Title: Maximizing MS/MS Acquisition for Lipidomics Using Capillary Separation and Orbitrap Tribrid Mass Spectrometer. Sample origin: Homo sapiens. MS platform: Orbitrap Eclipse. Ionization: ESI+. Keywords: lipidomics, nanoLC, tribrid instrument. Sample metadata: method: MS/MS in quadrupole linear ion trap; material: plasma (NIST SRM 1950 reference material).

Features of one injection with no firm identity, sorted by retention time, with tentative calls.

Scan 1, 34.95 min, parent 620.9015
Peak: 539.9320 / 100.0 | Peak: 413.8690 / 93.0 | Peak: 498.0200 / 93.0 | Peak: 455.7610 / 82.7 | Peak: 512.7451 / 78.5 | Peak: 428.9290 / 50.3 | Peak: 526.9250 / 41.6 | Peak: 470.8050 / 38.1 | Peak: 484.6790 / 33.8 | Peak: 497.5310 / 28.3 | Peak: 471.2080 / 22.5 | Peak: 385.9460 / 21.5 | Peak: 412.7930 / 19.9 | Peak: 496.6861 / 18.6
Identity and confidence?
Reads as inorganic or metal-containing ion.

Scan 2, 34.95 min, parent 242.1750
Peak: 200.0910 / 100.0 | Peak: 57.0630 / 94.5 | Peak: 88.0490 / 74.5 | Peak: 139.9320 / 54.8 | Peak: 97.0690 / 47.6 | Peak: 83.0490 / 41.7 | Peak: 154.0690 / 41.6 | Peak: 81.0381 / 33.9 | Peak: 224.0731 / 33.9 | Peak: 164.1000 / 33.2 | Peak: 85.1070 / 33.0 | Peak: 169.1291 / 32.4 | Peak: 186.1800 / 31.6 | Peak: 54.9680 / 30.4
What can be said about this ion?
Not annotated.

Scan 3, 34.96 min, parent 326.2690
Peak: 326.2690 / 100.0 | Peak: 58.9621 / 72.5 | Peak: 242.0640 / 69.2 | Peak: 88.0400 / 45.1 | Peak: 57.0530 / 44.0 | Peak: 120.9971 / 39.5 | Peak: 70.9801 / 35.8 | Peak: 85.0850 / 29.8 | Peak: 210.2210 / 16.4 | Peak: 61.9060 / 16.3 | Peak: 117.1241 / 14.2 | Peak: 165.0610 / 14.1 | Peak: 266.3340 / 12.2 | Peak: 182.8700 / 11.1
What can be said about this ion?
Best ion formula, uncertain: C19H36NO3+. Much of the strong signal is not assigned to this ion.

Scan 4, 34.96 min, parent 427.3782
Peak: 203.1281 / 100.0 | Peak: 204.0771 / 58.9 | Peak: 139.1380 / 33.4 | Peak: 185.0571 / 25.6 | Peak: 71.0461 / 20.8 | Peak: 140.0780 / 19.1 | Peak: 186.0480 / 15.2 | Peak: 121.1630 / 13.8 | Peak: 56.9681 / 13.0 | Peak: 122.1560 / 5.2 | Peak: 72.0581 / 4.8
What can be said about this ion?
Best ion formula, uncertain: C26H51O4+.

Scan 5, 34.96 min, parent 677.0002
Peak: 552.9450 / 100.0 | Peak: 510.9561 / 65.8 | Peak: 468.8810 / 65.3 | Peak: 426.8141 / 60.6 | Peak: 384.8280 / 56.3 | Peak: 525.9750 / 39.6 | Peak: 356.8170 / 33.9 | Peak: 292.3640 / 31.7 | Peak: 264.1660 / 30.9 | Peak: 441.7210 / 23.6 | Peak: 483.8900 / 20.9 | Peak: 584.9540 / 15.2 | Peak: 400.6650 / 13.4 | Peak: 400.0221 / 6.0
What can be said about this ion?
Reads as inorganic or metal-containing ion.

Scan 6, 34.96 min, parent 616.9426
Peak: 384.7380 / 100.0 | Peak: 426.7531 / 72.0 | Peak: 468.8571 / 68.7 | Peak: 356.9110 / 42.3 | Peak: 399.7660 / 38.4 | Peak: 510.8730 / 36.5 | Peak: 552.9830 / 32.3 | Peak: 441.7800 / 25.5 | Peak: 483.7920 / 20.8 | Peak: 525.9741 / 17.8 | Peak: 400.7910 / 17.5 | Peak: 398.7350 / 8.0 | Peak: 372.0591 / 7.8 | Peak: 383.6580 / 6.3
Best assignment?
Reads as inorganic or metal-containing ion.

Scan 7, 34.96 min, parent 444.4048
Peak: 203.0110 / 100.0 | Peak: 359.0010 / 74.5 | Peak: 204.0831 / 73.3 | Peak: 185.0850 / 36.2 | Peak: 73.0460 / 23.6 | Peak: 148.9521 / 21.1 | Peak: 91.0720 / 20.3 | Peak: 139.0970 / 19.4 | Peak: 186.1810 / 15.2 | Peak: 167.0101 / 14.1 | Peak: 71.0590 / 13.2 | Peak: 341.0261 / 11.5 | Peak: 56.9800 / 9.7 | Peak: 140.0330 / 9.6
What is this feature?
Best ion formula, uncertain: C26H54NO4+. This scan alone may not settle the call. Much of the strong signal is not assigned to this ion.

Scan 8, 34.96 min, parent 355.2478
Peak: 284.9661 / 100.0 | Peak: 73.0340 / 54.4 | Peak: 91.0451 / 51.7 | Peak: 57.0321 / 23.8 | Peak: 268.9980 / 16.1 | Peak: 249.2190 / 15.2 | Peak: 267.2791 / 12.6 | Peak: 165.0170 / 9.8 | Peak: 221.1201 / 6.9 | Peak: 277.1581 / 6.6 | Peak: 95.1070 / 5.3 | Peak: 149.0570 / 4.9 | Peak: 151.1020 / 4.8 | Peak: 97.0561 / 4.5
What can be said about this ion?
Best ion formula, uncertain: C20H35O5+. Another ion of the same compound would help confirm this. Much of the strong signal is not assigned to this ion.

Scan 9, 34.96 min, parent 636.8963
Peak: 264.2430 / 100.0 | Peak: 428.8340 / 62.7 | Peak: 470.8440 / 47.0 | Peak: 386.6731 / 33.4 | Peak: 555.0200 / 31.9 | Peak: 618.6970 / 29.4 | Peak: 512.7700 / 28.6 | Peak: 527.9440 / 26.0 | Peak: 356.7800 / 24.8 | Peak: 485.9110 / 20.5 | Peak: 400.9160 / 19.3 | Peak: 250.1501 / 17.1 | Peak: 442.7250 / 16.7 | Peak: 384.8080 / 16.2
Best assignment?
Reads as inorganic or metal-containing ion.

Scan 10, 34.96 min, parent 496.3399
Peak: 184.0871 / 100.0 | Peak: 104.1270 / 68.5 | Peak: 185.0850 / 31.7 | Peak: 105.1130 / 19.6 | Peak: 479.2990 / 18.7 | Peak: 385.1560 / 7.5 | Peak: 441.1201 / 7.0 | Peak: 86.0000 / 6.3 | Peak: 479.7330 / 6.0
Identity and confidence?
Best ion formula, uncertain: C24H51NO7P+.

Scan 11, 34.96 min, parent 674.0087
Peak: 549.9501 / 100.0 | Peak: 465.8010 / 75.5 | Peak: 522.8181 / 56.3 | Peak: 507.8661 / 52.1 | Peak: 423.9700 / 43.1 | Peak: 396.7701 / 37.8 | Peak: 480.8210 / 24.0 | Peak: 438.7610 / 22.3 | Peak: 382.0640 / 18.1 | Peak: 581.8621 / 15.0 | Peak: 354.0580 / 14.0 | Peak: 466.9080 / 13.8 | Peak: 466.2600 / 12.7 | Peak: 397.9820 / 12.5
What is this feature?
Reads as inorganic or metal-containing ion.

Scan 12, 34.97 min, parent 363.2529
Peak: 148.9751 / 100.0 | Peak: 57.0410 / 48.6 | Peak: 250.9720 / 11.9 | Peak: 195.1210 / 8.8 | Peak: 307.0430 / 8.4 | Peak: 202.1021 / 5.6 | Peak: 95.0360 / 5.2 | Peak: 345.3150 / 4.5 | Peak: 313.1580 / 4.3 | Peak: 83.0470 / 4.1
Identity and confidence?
Best ion formula, uncertain: C22H35O4+. Much of the strong signal is not assigned to this ion.

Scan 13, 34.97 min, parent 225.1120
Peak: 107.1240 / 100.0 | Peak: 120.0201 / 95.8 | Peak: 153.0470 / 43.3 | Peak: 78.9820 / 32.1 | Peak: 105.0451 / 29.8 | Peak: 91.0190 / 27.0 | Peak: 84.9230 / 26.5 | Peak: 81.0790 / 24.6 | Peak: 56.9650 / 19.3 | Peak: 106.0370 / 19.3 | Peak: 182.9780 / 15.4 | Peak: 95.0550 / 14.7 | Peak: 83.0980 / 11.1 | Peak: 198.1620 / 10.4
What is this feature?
The ion is C12H17O4+. This scan alone may not settle the call. Much of the strong signal is not assigned to this ion.

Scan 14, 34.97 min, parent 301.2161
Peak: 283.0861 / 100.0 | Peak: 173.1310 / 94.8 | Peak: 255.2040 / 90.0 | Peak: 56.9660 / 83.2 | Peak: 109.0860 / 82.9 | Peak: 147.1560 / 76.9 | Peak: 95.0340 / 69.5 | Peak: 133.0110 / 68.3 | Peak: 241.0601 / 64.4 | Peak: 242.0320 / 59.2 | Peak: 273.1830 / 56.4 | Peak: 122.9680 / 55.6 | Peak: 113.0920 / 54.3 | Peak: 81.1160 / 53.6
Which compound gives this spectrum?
Best ion formula, uncertain: C20H29O2+. Much of the strong signal is not assigned to this ion.

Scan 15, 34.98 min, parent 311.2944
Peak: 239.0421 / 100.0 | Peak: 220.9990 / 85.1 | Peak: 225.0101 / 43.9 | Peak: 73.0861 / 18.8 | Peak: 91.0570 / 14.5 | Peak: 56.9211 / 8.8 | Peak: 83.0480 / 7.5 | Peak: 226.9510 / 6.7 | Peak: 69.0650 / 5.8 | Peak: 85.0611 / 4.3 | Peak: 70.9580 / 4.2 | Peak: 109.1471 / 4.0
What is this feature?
Best ion formula, uncertain: C20H39O2+. Much of the strong signal is not assigned to this ion.

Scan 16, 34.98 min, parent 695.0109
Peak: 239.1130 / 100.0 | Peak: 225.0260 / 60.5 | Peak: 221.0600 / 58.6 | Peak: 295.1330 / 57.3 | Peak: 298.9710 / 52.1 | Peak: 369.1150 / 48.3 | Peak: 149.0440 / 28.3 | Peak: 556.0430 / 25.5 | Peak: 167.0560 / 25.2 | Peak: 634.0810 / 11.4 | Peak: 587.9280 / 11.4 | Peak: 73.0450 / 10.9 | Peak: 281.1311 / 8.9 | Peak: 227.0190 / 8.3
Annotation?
Unassigned.

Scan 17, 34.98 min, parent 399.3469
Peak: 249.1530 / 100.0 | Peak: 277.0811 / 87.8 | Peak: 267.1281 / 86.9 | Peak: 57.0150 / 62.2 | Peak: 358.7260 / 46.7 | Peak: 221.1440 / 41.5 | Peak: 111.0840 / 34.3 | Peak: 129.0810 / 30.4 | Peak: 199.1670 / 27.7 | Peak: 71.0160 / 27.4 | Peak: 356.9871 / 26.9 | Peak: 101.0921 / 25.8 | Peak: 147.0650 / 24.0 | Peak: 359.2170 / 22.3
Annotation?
Best ion formula, uncertain: C24H47O4+. Much of the strong signal is not assigned to this ion.

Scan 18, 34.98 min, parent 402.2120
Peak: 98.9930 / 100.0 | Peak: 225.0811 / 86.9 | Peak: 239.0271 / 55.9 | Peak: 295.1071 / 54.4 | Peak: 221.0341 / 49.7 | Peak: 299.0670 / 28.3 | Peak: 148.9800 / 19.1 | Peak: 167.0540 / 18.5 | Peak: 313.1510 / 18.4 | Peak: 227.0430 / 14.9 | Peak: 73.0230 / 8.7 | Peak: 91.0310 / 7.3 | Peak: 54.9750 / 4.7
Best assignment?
Reads as siloxane background ion. This scan alone may not settle the call.

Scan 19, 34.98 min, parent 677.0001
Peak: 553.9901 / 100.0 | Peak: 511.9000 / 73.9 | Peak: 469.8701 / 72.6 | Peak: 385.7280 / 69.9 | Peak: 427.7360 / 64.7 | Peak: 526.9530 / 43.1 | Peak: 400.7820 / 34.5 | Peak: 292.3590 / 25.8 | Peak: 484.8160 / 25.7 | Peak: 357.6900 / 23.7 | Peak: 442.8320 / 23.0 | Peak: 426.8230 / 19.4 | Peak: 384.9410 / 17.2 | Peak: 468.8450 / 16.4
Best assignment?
Reads as inorganic or metal-containing ion.

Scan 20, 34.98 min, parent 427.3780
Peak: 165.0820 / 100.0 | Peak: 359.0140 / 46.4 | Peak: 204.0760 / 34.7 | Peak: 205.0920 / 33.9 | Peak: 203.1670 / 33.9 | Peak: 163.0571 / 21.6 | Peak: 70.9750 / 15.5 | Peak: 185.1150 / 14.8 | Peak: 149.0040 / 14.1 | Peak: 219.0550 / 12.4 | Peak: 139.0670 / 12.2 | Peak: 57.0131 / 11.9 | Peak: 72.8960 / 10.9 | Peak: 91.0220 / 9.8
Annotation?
Best ion formula, uncertain: C26H51O4+. This scan alone may not settle the call. Much of the strong signal is not assigned to this ion.

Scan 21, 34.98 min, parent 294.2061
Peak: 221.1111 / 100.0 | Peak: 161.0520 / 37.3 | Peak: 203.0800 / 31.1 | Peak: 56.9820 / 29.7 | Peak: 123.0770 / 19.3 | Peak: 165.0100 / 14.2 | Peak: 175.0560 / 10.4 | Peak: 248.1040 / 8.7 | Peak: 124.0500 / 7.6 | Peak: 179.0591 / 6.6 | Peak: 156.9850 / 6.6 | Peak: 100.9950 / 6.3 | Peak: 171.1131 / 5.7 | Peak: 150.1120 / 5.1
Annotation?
Best ion formula, uncertain: C17H28NO3+. Much of the strong signal is not assigned to this ion.

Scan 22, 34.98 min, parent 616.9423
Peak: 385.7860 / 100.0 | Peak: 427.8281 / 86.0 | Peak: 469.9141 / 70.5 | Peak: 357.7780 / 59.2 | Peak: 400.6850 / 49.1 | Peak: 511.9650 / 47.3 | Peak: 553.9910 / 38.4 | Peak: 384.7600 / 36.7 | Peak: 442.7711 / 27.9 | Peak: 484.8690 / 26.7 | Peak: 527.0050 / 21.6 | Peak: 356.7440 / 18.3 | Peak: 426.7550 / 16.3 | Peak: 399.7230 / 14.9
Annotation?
Reads as inorganic or metal-containing ion.

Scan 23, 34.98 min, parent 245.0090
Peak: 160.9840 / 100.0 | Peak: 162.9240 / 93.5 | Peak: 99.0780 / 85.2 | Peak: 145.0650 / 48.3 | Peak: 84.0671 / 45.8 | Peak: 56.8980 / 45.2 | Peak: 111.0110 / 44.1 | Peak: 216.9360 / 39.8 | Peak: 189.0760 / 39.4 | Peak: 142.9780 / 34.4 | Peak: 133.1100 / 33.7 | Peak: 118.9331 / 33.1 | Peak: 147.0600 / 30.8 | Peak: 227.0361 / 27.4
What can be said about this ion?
No annotation.

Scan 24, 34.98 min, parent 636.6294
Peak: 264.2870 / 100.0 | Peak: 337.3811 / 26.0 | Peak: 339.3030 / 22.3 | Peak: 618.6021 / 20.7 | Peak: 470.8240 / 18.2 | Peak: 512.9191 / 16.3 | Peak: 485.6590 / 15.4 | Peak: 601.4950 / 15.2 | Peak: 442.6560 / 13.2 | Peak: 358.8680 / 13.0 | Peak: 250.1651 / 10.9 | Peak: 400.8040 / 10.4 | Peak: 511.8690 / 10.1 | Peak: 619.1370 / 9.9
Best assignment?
Best ion formula, uncertain: C41H82NO3+. Much of the strong signal is not assigned to this ion.

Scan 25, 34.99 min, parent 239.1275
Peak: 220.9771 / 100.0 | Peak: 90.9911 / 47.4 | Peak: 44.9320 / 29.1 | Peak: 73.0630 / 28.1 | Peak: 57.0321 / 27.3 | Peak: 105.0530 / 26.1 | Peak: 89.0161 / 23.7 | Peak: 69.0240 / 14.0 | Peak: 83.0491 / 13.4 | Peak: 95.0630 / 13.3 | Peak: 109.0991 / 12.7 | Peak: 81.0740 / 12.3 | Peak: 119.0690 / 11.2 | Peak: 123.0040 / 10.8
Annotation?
Not annotated.

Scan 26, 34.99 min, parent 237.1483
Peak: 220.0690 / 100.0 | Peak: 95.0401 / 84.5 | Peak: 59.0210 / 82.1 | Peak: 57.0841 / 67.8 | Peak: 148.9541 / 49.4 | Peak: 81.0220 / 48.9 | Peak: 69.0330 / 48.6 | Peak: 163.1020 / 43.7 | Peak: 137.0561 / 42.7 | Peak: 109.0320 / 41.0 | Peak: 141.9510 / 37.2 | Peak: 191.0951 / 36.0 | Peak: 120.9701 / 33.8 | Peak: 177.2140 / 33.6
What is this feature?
Mass differences fit C6H12O6 to 57.0841.

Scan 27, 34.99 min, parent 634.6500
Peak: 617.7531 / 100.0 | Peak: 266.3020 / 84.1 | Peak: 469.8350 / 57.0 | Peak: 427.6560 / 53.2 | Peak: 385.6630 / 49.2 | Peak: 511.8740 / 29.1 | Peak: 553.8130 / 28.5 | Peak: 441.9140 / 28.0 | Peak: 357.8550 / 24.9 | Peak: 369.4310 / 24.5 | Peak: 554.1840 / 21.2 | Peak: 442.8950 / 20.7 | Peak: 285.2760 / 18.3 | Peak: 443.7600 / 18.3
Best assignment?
Reads as inorganic or metal-containing ion.

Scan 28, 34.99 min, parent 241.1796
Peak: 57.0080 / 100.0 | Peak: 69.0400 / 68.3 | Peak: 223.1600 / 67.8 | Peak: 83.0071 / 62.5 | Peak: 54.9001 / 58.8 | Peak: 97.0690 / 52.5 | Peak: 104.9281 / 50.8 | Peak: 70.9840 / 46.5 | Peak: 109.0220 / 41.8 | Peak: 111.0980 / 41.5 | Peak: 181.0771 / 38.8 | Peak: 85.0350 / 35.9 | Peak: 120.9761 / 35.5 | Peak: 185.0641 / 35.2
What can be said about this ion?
No confident match or formula.

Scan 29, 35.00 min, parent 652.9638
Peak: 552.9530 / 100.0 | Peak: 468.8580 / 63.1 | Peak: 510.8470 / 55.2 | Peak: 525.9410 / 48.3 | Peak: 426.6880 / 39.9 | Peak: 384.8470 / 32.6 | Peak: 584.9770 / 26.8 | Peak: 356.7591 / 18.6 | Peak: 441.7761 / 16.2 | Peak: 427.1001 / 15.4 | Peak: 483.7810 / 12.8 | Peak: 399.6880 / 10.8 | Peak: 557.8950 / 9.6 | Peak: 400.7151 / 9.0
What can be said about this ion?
Reads as inorganic or metal-containing ion.
